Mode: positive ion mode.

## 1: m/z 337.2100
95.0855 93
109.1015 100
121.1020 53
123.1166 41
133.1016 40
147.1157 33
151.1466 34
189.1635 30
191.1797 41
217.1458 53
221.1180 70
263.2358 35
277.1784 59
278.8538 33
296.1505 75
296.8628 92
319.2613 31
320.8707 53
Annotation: Fragments with one fitting formula: 133.1016 C10H13+, 123.1166 C9H15+, 121.1020 C9H13+, 109.1015 C8H13+, 95.0855 C7H11+. It comes off at 37.8 min.

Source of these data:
Source: Mus musculus; MERS coronavirus
Instrument: LTQ Orbitrap Velos
Sample: dose: 5x10^4 pfu; method: lipidomics LC-MS/MS positive mode, LTQ Orbitrap Velos, HSS T3; strain: C57BL/6J-hDPP4; time: day 7; material: lung; treatment: icMERS-CoV MA1 infection, 5x10^4 pfu
Study: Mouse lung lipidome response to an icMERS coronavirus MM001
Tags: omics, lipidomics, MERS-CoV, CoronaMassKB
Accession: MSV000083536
